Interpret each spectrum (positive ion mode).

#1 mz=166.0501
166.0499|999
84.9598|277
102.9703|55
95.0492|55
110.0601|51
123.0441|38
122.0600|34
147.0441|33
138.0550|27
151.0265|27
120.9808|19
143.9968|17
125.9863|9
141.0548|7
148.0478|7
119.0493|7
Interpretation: Mass differences fit HNCO to 123.0441, CO2 to 122.0600. Ion formula C8H8NO3+; adduct and structure open. Possibly formed in the source. It comes off at 2.3 min.

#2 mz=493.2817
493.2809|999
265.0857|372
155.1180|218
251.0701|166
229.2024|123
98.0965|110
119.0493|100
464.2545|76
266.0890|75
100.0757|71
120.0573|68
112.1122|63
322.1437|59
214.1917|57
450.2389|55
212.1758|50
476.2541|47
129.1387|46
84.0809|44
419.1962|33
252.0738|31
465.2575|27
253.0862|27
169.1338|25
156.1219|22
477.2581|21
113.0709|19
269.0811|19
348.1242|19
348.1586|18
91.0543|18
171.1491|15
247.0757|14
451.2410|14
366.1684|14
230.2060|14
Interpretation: Mass differences fit NH3 to 476.2541. Tentatively O=C1C2c3cc(ccc3OC2c2ccc(O)cc2)C2CC(O)=NCCCN1CCCCNCCCN2 or a related isomer (C28H36N4O4, [M+H]+). (p = 0.52). It comes off at 2.3 min.
Ranked candidates for C28H36N4O4 [M+H]+: 0.35 O=C1C2c3cc(ccc3OC2c2ccc(O)cc2)C2CC(O)=NCCCN1CCCCNCCCN2; 0.12 O=C1CC2NCCCNCCCCN(CCCN1)C(=O)C=Cc1ccc(O)c(c1)Oc1ccc2cc1; 0.11 O=C1CC2NCCCNCCCCN(CCCN1)C(=O)C1c3c(cccc32)OC1c1ccc(O)cc1; 0.06 O=C1CC2NCCCCNCCCN(CCCN1)C(=O)C1c3cc2ccc3OC1c1ccc(O)cc1; 0.36 none of these

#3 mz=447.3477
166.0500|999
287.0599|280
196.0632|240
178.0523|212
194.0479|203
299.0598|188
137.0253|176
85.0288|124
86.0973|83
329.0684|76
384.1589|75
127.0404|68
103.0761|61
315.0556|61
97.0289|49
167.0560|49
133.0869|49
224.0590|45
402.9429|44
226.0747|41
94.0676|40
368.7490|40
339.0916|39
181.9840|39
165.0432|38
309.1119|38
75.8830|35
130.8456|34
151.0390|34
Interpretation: Best ion formula, uncertain: C28H47O4+. A better scan would help confirm this. Much of the strong signal is not assigned to this ion. It comes off at 2.4 min.

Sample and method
Species: Zea mays
Instrument: Q-Exactive
Preparation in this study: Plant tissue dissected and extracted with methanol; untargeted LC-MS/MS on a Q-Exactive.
Material: corn plant tissue
Treatment: untreated control
Extract: methanol
Title: Corn-Bacillus Interaction V
